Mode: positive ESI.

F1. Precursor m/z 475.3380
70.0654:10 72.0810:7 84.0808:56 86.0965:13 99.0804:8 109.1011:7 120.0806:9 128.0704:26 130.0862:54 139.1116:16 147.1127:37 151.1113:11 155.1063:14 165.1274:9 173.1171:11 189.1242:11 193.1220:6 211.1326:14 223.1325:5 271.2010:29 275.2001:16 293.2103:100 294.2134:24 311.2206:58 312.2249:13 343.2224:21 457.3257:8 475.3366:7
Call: Ion formula probably C24H47N2O7+. tR 2.9 min.
Annotated peaks: m/z 70.0654 C4H8N+; m/z 72.0810 C4H10N+; m/z 84.0808 C5H10N+; m/z 86.0965 C5H12N+; m/z 99.0804 C6H11O+; m/z 109.1011 C8H13+; m/z 120.0806 C8H10N+; m/z 128.0704 C6H10NO2+; m/z 130.0862 C6H12NO2+; m/z 139.1116 C9H15O+; m/z 147.1127 C6H15N2O2+; m/z 151.1113 C10H15O+; m/z 155.1063 C9H15O2+; m/z 165.1274 C11H17O+; m/z 173.1171 C9H17O3+; m/z 189.1242 C8H17N2O3+; m/z 193.1220 C12H17O2+; m/z 211.1326 C12H19O3+; m/z 223.1325 C13H19O3+; m/z 271.2010 C14H27N2O3+; m/z 311.2206 C18H31O4+ (C6H16N2O3 lost); m/z 343.2224 C17H31N2O5+ (C7H16O2 lost); m/z 457.3257 C24H45N2O6+ (H2O lost); m/z 475.3366 C24H47N2O7+ precursor

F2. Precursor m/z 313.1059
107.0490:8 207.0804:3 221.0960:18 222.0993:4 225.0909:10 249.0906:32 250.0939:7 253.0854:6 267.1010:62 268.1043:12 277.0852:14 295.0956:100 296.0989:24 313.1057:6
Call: Likely formula C18H16O5 ([M+H]+, ion C18H17O5+). tR 2.9 min.
Annotated peaks: m/z 107.0490 C7H7O+; m/z 221.0960 C16H13O+ (C2H4O4 lost); m/z 225.0909 C15H13O2+ (C3H4O3 lost); m/z 249.0906 C17H13O2+ (CH2O2 + H2O lost); m/z 253.0854 C16H13O3+ (C2H4O2 lost); m/z 267.1010 C17H15O3+ (CH2O2 lost); m/z 277.0852 C18H13O3+ (2 H2O lost); m/z 295.0956 C18H15O4+ (H2O lost); m/z 313.1057 C18H17O5+ precursor

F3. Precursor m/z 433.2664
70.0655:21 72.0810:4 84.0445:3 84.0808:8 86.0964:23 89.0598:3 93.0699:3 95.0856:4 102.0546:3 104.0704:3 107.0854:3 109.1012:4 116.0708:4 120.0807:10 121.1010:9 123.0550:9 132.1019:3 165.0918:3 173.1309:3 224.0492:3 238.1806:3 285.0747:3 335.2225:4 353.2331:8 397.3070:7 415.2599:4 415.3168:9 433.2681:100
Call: Ion formula probably C24H37N2O5+. A better scan would help confirm this. tR 2.8 min.
Annotated peaks: m/z 70.0655 C4H8N+; m/z 72.0810 C4H10N+; m/z 84.0445 C4H6NO+; m/z 84.0808 C5H10N+; m/z 86.0964 C5H12N+; m/z 93.0699 C7H9+; m/z 95.0856 C7H11+; m/z 102.0546 C4H8NO2+; m/z 104.0704 C4H10NO2+; m/z 107.0854 C8H11+; m/z 109.1012 C8H13+; m/z 116.0708 C5H10NO2+; m/z 120.0807 C8H10N+; m/z 121.1010 C9H13+; m/z 123.0550 C6H7N2O+; m/z 132.1019 C6H14NO2+; m/z 165.0918 C10H13O2+; m/z 238.1806 C14H24NO2+ (C10H13NO3 lost); m/z 335.2225 C20H31O4+ (C4H6N2O lost); m/z 353.2331 C20H33O5+ (C4H4N2 lost); m/z 415.2599 C24H35N2O4+ (H2O lost); m/z 433.2681 C24H37N2O5+ precursor

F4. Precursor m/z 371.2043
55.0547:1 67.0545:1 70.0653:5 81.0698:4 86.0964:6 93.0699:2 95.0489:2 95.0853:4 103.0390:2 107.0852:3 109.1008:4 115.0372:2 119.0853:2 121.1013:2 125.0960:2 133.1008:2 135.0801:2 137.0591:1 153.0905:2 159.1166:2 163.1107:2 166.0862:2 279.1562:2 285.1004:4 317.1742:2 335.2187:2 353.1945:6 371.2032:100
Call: Losses from the precursor: H2O to 353.1945, 3 H2O to 317.1742. Low-mass fragments fit 159.1166 C12H15+, 133.1008 C10H13+, 121.1013 C9H13+, 119.0853 C9H11+, 109.1008 C8H13+, 107.0852 C8H11+, 103.0390 C4H7O3+, 95.0853 C7H11+, 93.0699 C7H9+, 86.0964 C5H12N+, 81.0698 C6H9+, 70.0653 C4H8N+, 67.0545 C5H7+, 55.0547 C4H7+. tR 2.8 min.

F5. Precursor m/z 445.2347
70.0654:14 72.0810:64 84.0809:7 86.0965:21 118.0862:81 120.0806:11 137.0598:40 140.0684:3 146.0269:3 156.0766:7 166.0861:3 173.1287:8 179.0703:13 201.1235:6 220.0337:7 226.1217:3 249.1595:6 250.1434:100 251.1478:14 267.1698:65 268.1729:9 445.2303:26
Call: [M+H]+ of C24H32N2O6; best candidate, uncertain: JBIR-94, COc1cc(CCC(=O)NCCCCNC(=O)CCc2ccc(O)c(OC)c2)ccc1O. Likely class: Phenols. tR 2.8 min.
Annotated peaks: m/z 70.0654 C4H8N+; m/z 72.0810 C4H10N+; m/z 84.0809 C5H10N+; m/z 86.0965 C5H12N+; m/z 118.0862 C5H12NO2+; m/z 120.0806 C8H10N+; m/z 137.0598 C8H9O2+; m/z 173.1287 C8H17N2O2+; m/z 179.0703 C10H11O3+; m/z 201.1235 C9H17N2O3+; m/z 249.1595 C14H21N2O2+ (C10H12O4 lost); m/z 250.1434 C14H20NO3+ (C10H13NO3 lost); m/z 267.1698 C14H23N2O3+ (C10H10O3 lost); m/z 445.2303 C24H33N2O6+ precursor
Possible structures for C24H32N2O6 [M+H]+ (probability): JBIR-94, COc1cc(CCC(=O)NCCCCNC(=O)CCc2ccc(O)c(OC)c2)ccc1O: 0.65; not listed: 0.35

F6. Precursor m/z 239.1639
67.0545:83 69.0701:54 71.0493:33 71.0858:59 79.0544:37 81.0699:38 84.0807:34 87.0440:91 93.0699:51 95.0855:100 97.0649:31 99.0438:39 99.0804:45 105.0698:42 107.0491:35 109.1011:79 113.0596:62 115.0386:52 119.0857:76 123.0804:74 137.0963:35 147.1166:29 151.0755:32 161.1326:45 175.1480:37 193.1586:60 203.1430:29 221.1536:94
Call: Losses from the precursor: H2O to 221.1536, 2 H2O to 203.1430, CH2O2 to 193.1586, CH2O2 + H2O to 175.1480. Low-mass fragments fit 161.1326 C12H17+, 147.1166 C11H15+, 119.0857 C9H11+, 115.0386 C5H7O3+, 109.1011 C8H13+, 105.0698 C8H9+, 95.0855 C7H11+, 93.0699 C7H9+, 87.0440 C4H7O2+, 81.0699 C6H9+, 79.0544 C6H7+, 71.0858 C5H11+, 69.0701 C5H9+, 67.0545 C5H7+. tR 2.8 min.

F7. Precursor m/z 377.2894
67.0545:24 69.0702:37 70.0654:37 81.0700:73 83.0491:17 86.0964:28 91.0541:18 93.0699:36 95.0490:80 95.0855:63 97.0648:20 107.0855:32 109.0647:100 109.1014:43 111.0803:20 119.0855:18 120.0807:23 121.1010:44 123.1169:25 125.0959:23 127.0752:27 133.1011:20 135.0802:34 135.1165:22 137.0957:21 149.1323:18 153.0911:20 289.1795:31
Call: Low-mass fragments fit 149.1323 C11H17+, 135.1165 C10H15+, 133.1011 C10H13+, 123.1169 C9H15+, 121.1010 C9H13+, 120.0807 C8H10N+, 119.0855 C9H11+, 109.1014 C8H13+, 107.0855 C8H11+, 95.0855 C7H11+, 93.0699 C7H9+, 91.0541 C7H7+, 86.0964 C5H12N+, 81.0700 C6H9+, 70.0654 C4H8N+, 69.0702 C5H9+, 67.0545 C5H7+. tR 2.8 min.

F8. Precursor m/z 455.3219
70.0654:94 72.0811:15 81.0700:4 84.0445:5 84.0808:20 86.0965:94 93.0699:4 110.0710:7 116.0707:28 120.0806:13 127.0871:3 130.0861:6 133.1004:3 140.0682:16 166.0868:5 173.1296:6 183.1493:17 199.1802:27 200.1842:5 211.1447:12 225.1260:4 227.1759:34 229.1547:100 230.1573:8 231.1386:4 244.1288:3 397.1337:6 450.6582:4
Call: Candidate ion formulas, none certain: C23H43N4O5+ (92% of fragment height). Low-mass fragments fit 120.0806 C8H10N+, 116.0707 C5H10NO2+, 86.0965 C5H12N+, 84.0808 C5H10N+, 84.0445 C4H6NO+, 72.0811 C4H10N+, 70.0654 C4H8N+. tR 2.8 min.

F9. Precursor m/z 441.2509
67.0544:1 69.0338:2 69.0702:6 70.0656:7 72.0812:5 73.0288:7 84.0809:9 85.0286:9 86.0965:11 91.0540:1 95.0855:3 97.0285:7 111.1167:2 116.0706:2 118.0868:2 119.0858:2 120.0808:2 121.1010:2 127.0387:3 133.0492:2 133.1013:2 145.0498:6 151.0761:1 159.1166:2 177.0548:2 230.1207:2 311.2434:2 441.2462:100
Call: Candidate ion formulas, none certain: C22H38N2O5P+ (100% of fragment height). Low-mass fragments fit 159.1166 C12H15+, 133.1013 C10H13+, 121.1010 C9H13+, 120.0808 C8H10N+, 119.0858 C9H11+, 118.0868 C5H12NO2+, 116.0706 C5H10NO2+, 111.1167 C8H15+, 95.0855 C7H11+, 91.0540 C7H7+, 86.0965 C5H12N+, 85.0286 C4H5O2+, 84.0809 C5H10N+, 73.0288 C3H5O2+, 72.0812 C4H10N+, 70.0656 C4H8N+, 69.0702 C5H9+, 67.0544 C5H7+. tR 2.9 min.

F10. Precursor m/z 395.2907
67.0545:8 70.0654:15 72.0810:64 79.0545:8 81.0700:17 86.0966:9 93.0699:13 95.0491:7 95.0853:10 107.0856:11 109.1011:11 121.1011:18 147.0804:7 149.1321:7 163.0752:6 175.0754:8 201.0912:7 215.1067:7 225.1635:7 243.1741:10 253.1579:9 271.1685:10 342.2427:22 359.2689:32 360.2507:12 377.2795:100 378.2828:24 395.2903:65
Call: Likely formula C22H38N2O4 ([M+H]+, ion C22H39N2O4+). tR 2.8 min.
Annotated peaks: m/z 67.0545 C5H7+; m/z 70.0654 C4H8N+; m/z 72.0810 C4H10N+; m/z 79.0545 C6H7+; m/z 81.0700 C6H9+; m/z 86.0966 C5H12N+; m/z 93.0699 C7H9+; m/z 95.0491 C6H7O+; m/z 95.0853 C7H11+; m/z 107.0856 C8H11+; m/z 109.1011 C8H13+; m/z 121.1011 C9H13+; m/z 147.0804 C10H11O+; m/z 149.1321 C11H17+; m/z 163.0752 C10H11O2+; m/z 175.0754 C11H11O2+; m/z 201.0912 C13H13O2+ (C9H26N2O2 lost); m/z 215.1067 C14H15O2+ (C8H24N2O2 lost); m/z 342.2427 C22H32NO2+ (2 H2O + NH3 lost); m/z 359.2689 C22H35N2O2+ (2 H2O lost); m/z 360.2507 C22H34NO3+ (H2O + NH3 lost); m/z 377.2795 C22H37N2O3+ (H2O lost); m/z 395.2903 C22H39N2O4+ precursor

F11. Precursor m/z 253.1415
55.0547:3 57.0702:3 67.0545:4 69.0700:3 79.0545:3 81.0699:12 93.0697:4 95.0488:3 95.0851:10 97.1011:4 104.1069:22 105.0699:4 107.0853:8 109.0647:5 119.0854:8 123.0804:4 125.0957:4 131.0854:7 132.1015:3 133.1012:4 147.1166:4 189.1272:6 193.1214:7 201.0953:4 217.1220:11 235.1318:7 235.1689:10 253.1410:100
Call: Losses from the precursor: H2O to 235.1318, C2H4O2 to 193.1214. Low-mass fragments fit 147.1166 C11H15+, 133.1012 C10H13+, 131.0854 C10H11+, 119.0854 C9H11+, 107.0853 C8H11+, 105.0699 C8H9+, 104.1069 C5H14NO+, 97.1011 C7H13+, 95.0851 C7H11+, 93.0697 C7H9+, 81.0699 C6H9+, 69.0700 C5H9+, 67.0545 C5H7+, 57.0702 C4H9+, 55.0547 C4H7+. tR 2.9 min.

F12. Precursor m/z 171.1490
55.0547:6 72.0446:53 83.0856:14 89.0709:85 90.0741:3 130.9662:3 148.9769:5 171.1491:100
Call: Likely formula C9H18N2O ([M+H]+, ion C9H19N2O+). tR 2.8 min.
Annotated peaks: m/z 55.0547 C4H7+ (C5H12N2O lost); m/z 72.0446 C3H6NO+ (C6H13N lost); m/z 83.0856 C6H11+ (C3H8N2O lost); m/z 89.0709 C3H9N2O+ (C6H10 lost); m/z 171.1491 C9H19N2O+ precursor
Possible structures for C9H18N2O [M+H]+ (probability): 3-Cyclohexyl-1,1-dimethylurea, CN(C)C(=O)NC1CCCCC1: 0.28; not listed: 0.72

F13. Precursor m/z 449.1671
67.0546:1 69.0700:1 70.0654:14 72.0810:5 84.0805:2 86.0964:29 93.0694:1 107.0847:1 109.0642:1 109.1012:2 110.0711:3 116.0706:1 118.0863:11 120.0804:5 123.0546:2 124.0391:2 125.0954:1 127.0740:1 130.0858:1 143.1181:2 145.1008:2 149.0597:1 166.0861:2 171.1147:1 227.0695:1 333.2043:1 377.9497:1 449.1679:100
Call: Likely formula C23H26N2O6 ([M+Na]+, ion C23H26N2NaO6+). Another ion of the same compound would help confirm this. tR 2.9 min.
Annotated peaks: m/z 67.0546 C5H7+; m/z 69.0700 C5H9+; m/z 70.0654 C4H8N+; m/z 72.0810 C4H10N+; m/z 84.0805 C5H10N+; m/z 86.0964 C5H12N+; m/z 93.0694 C7H9+; m/z 107.0847 C8H11+; m/z 109.0642 C7H9O+; m/z 109.1012 C8H13+; m/z 116.0706 C5H10NO2+; m/z 118.0863 C5H12NO2+; m/z 120.0804 C8H10N+; m/z 123.0546 C6H7N2O+; m/z 124.0391 C6H6NO2+; m/z 125.0954 C8H13O+; m/z 127.0740 C5H12NaO2+; m/z 130.0858 C6H12NO2+; m/z 143.1181 C7H15N2O+; m/z 145.1008 C11H13+; m/z 149.0597 C9H9O2+; m/z 166.0861 C9H12NO2+; m/z 227.0695 C14H11O3+; m/z 449.1679 C23H26N2NaO6+ precursor

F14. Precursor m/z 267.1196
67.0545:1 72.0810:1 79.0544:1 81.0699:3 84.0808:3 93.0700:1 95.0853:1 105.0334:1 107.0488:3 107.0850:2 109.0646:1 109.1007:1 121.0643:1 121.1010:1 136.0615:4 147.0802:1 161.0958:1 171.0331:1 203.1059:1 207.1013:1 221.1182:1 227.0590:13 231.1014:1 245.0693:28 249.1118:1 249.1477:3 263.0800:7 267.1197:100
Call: Low-mass fragments fit 121.1010 C9H13+, 107.0850 C8H11+, 84.0808 C5H10N+, 81.0699 C6H9+. tR 2.8 min.

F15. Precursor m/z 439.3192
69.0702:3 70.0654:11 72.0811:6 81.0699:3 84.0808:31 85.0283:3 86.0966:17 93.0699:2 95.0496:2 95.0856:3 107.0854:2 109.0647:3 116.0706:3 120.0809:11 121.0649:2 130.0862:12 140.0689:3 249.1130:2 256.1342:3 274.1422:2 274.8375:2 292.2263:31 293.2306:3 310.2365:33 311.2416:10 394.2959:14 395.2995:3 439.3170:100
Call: Losses from the precursor: CH3NO to 394.2959. Low-mass fragments fit 120.0809 C8H10N+, 116.0706 C5H10NO2+, 107.0854 C8H11+, 95.0856 C7H11+, 95.0496 C6H7O+, 93.0699 C7H9+, 86.0966 C5H12N+, 85.0283 C4H5O2+, 84.0808 C5H10N+, 81.0699 C6H9+, 72.0811 C4H10N+, 70.0654 C4H8N+, 69.0702 C5H9+. tR 2.9 min.

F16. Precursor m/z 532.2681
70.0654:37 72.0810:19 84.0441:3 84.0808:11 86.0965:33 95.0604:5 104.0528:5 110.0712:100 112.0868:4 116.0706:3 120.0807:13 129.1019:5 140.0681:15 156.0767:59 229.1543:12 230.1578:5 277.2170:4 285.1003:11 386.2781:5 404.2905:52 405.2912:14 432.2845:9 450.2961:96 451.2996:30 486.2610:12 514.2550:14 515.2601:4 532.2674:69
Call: Losses from the precursor: CH2O2 to 486.2610. Low-mass fragments fit 120.0807 C8H10N+, 95.0604 C5H7N2+, 86.0965 C5H12N+, 84.0808 C5H10N+, 72.0810 C4H10N+, 70.0654 C4H8N+. tR 2.8 min.

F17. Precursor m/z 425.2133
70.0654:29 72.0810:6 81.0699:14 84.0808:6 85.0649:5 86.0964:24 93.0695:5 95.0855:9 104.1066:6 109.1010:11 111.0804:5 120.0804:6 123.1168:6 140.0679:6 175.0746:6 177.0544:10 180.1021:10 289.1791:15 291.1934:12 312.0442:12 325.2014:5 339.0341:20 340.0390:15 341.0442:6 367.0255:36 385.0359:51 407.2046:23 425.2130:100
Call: Losses from the precursor: H2O to 407.2046. Low-mass fragments fit 123.1168 C9H15+, 120.0804 C8H10N+, 109.1010 C8H13+, 104.1066 C5H14NO+, 95.0855 C7H11+, 93.0695 C7H9+, 86.0964 C5H12N+, 84.0808 C5H10N+, 81.0699 C6H9+, 72.0810 C4H10N+, 70.0654 C4H8N+. tR 2.8 min.

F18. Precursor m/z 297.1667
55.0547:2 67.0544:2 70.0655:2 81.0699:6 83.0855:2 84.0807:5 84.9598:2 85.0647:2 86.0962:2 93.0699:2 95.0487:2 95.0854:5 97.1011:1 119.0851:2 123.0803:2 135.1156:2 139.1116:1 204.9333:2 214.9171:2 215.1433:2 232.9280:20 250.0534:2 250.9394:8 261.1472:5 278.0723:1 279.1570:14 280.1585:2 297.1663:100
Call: Losses from the precursor: H2O to 279.1570, 2 H2O to 261.1472. Low-mass fragments fit 119.0851 C9H11+, 97.1011 C7H13+, 95.0854 C7H11+, 93.0699 C7H9+, 86.0962 C5H12N+, 84.0807 C5H10N+, 83.0855 C6H11+, 81.0699 C6H9+, 70.0655 C4H8N+, 67.0544 C5H7+, 55.0547 C4H7+. tR 2.8 min.

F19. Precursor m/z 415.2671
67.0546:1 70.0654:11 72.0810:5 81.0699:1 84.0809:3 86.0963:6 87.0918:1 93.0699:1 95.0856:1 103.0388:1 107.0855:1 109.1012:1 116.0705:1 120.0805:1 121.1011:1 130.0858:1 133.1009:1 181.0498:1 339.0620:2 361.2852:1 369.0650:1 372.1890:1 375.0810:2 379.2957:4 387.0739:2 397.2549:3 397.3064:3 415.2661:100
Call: Candidate ion formulas, none certain: C18H35N6O5+ (66% of fragment height). Losses from the precursor: H2O to 397.2549. Low-mass fragments fit 133.1009 C10H13+, 121.1011 C9H13+, 120.0805 C8H10N+, 116.0705 C5H10NO2+, 109.1012 C8H13+, 107.0855 C8H11+, 103.0388 C4H7O3+, 95.0856 C7H11+, 93.0699 C7H9+, 87.0918 C4H11N2+, 86.0963 C5H12N+, 84.0809 C5H10N+, 81.0699 C6H9+, 72.0810 C4H10N+, 70.0654 C4H8N+, 67.0546 C5H7+. tR 2.9 min.

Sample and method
Organism: Mus musculus
Instrument: Q Exactive
Method: C18 UHPLC, Q Exactive, positive mode
Strain: C57BL/6N
Material: feces
Project: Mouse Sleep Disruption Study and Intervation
